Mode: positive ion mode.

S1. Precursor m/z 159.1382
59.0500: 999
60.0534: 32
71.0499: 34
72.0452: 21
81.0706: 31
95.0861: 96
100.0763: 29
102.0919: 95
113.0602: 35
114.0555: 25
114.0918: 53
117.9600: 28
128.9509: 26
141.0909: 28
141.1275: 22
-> By mass alone: 114.0918 C6H12NO+, 102.0919 C5H12NO+. RT = 1951 s

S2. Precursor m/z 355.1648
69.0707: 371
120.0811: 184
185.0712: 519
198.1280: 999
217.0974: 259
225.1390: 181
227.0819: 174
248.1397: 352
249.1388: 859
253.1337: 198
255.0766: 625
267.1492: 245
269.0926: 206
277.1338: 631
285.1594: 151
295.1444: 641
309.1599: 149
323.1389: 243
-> Probably not a sample metabolite as such: calcium adduct ion, CaC11H29N3O7+. Estimated probability 0.64. RT = 1939 s

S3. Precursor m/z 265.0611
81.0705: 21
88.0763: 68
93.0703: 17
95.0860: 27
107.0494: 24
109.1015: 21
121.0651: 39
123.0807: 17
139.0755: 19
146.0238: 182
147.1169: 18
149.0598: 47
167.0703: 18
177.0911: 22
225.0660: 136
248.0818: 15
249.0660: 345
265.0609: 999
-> By mass alone: 139.0755 C8H11O2+, 121.0651 C8H9O+, 107.0494 C7H7O+, 95.0860 C7H11+, 88.0763 C4H10NO+, 81.0705 C6H9+. RT = 1978 s

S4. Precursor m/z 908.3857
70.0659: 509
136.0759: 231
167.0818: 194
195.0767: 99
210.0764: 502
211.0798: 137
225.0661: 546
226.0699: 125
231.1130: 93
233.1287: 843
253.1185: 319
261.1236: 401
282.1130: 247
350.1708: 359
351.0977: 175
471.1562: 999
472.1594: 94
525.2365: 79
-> By mass alone: 167.0818 C8H11N2O2+, 136.0759 C8H10NO+. Possible markers: 136.0759 (tyrosine immonium). RT = 1938 s

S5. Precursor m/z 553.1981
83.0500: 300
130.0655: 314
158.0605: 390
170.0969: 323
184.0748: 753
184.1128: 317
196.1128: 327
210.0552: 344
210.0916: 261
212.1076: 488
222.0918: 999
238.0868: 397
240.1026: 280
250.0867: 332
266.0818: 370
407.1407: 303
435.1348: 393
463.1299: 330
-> By mass alone: 170.0969 C12H12N+, 130.0655 C9H8N+. Possible markers: 130.0655 (indole methylene). RT = 1989 s

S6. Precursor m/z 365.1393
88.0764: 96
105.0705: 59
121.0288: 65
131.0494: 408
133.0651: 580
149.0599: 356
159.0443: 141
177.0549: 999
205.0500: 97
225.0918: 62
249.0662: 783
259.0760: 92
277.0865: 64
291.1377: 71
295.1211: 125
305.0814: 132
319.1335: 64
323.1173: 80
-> Probably not a sample metabolite as such: calcium adduct ion, CaC13H27NO8+. Estimated probability 0.52. RT = 1940 s

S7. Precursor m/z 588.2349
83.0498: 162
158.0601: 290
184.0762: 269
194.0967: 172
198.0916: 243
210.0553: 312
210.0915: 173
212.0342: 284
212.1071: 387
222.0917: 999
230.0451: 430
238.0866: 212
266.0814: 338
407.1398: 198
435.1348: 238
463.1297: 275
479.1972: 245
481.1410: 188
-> Not annotated. RT = 1966 s

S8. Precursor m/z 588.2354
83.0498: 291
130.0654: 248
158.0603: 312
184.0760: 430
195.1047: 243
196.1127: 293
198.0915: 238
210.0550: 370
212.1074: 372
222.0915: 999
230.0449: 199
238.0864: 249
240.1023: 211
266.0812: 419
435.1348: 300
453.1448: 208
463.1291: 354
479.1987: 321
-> By mass alone: 130.0654 C9H8N+, 83.0498 C5H7O+. Possible markers: 130.0654 (indole methylene). RT = 1988 s

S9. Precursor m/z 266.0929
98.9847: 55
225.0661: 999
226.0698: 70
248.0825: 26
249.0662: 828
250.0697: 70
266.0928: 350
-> Unassigned. RT = 1954 s

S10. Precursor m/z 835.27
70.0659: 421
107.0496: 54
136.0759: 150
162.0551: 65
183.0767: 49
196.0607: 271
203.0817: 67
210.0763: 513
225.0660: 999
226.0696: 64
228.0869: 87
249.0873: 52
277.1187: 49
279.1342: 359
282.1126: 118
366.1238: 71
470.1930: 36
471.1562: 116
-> By mass alone: 136.0759 C8H10NO+, 107.0496 C7H7O+. RT = 1942 s

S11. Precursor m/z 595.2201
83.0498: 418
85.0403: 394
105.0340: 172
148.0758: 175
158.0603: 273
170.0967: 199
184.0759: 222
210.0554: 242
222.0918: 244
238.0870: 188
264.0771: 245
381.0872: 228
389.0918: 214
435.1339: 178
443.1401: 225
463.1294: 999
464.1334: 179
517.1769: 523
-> By mass alone: 170.0967 C12H12N+, 85.0403 C3H5N2O+. RT = 1936 s

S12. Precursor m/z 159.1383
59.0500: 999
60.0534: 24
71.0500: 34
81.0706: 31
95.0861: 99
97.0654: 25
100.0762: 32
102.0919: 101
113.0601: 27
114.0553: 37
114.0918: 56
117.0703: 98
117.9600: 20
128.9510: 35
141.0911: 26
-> By mass alone: 114.0918 C6H12NO+, 102.0919 C5H12NO+. RT = 1910 s

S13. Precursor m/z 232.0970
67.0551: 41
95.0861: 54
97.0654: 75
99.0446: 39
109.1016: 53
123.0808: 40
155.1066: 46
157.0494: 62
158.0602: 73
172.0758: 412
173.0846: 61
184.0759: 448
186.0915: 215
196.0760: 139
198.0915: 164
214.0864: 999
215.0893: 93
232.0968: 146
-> By mass alone: 97.0654 C6H9O+, 95.0861 C7H11+. RT = 1949 s

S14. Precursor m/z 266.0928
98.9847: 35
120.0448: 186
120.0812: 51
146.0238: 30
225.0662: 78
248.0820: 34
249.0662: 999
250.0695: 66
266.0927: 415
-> By mass alone: 120.0812 C8H10N+. RT = 1912 s

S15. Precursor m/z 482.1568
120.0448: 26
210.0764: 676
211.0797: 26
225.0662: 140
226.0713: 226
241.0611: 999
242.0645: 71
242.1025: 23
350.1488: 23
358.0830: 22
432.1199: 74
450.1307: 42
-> Not annotated. RT = 1935 s

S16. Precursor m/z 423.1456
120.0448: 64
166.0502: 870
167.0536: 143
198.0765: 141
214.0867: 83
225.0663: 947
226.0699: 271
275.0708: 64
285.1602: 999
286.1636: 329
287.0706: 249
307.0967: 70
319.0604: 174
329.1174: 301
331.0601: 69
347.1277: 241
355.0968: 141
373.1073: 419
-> Not annotated. RT = 1909 s

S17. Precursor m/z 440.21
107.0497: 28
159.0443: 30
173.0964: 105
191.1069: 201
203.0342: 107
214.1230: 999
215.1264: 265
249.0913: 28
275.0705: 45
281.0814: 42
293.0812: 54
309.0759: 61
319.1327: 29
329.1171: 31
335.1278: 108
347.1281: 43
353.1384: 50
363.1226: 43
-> Not annotated. RT = 1931 s

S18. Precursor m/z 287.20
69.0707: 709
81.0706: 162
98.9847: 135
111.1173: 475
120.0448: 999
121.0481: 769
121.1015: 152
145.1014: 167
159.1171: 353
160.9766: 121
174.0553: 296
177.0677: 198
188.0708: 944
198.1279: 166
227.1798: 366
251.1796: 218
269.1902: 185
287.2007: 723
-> By mass alone: 159.1171 C12H15+, 145.1014 C11H13+, 121.1015 C9H13+, 111.1173 C8H15+. RT = 1980 s

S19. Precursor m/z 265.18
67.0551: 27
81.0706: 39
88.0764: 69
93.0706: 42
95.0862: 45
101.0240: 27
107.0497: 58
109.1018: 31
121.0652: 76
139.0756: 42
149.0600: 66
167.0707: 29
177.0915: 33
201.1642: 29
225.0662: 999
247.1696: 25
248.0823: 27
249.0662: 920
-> By mass alone: 121.0652 C8H9O+, 107.0497 C7H7O+. RT = 1961 s

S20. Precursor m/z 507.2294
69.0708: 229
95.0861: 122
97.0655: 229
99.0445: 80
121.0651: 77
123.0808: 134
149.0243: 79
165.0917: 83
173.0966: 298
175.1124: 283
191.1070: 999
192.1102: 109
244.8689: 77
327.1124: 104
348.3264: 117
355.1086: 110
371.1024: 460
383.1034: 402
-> By mass alone: 165.0917 C10H13O2+, 123.0808 C8H11O+, 121.0651 C8H9O+, 99.0445 C5H7O2+, 95.0861 C7H11+. RT = 1935 s

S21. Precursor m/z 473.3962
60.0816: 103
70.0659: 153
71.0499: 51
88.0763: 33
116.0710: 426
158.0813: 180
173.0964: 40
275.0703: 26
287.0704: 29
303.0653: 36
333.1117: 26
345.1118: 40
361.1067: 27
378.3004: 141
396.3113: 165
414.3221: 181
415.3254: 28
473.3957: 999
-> By mass alone: 158.0813 C7H12NO3+, 116.0710 C5H10NO2+, 88.0763 C4H10NO+. RT = 1988 s

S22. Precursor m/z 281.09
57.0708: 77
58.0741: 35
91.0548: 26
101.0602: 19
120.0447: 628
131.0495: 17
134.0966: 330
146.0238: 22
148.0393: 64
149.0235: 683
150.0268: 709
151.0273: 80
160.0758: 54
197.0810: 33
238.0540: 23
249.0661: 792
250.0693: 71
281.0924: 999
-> By mass alone: 160.0758 C10H10NO+, 148.0393 C8H6NO2+, 134.0966 C9H12N+. RT = 1982 s

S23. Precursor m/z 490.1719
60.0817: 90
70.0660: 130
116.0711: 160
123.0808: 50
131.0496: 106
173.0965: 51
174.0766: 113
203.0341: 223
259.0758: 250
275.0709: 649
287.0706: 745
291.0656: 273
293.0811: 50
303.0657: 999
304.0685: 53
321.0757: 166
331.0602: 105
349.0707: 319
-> By mass alone: 174.0766 C7H12NO4+, 123.0808 C8H11O+, 116.0711 C5H10NO2+. RT = 1953 s

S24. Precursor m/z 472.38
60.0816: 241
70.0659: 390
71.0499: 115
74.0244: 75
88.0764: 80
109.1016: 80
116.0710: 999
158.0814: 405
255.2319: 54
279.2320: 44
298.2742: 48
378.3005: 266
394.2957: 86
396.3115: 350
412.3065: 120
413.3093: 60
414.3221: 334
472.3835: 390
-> By mass alone: 158.0814 C7H12NO3+, 116.0710 C5H10NO2+, 109.1016 C8H13+. RT = 1983 s

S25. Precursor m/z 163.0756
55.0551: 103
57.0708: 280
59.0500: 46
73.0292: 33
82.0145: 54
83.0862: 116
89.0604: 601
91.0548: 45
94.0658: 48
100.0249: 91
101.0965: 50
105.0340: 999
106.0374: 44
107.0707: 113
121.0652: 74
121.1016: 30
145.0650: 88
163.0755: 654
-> By mass alone: 121.0652 C8H9O+, 101.0965 C6H13O+, 89.0604 C4H9O2+. Possible markers: 89.0604 (polyethylene glycol unit). RT = 1911 s

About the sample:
Sample origin: Aspergillus terreus
Instrument: Q Exactive
Data set: FAC-MS A terreus
